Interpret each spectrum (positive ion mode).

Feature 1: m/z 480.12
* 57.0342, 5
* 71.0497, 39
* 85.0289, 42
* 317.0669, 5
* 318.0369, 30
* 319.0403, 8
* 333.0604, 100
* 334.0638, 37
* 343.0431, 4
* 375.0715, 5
Ion formula probably C22H23O12+. What was isolated is the M+1 isotope of that ion. Estimated probability 0.82. RT = 2.2 min

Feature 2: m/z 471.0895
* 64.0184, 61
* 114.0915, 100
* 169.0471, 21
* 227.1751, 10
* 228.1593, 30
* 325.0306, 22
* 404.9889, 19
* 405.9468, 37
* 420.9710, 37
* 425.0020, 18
Small ions: 114.0915 C6H12NO+, 64.0184 C4H2N+. No formula scored well. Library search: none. RT = 2.2 min

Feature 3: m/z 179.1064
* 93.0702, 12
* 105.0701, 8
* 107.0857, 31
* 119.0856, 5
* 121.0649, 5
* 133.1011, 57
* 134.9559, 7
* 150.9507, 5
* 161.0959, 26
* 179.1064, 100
Small ions: 161.0959 C11H13O+, 121.0649 C8H9O+, 119.0856 C9H11+, 107.0857 C8H11+, 105.0701 C8H9+, 93.0702 C7H9+. No formula scored well. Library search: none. RT = 2.2 min

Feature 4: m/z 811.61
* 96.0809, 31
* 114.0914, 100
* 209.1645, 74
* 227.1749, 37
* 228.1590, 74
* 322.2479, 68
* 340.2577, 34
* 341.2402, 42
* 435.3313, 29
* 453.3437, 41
Ion C42H80N7O8+, likely [M+H]+ of C42H79N7O8; structure open. What was isolated is the M+1 isotope of that ion. Estimated probability 0.71. RT = 2.1 min

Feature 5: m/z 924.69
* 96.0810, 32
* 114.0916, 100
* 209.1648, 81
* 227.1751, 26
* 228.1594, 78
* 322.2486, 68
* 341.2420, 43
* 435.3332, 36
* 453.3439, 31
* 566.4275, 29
Ion C48H91N8O9+, likely [M+H]+ of C48H90N8O9; structure open. What was isolated is the M+1 isotope of that ion. Estimated probability 0.72. RT = 2.2 min

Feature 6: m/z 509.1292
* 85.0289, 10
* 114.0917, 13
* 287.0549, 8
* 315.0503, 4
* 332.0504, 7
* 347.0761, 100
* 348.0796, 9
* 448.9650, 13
Small ions: 114.0917 C6H12NO+, 85.0289 C4H5O2+. No formula scored well. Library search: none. RT = 2.2 min

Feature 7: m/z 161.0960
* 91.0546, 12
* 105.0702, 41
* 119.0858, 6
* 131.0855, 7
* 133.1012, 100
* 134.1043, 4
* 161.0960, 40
Small ions: 131.0855 C10H11+, 119.0858 C9H11+, 105.0702 C8H9+, 91.0546 C7H7+. No formula scored well. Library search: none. RT = 2.3 min

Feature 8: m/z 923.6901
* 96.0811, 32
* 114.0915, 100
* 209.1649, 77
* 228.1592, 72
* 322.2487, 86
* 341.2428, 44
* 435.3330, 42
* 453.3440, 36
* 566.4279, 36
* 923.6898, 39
Small ions: 114.0915 C6H12NO+, 96.0811 C6H10N+. No formula scored well. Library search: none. RT = 2.2 min

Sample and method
Organism: Euphorbiaceae
Mass spectrometer: Q-Exactive Plus
Preparation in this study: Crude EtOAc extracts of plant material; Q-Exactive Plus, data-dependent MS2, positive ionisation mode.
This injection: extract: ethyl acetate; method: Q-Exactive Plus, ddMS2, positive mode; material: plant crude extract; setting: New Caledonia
Title: New Caledonian Euphorbiaceae part1
Tags: euphorbiaceae, new-caledonia
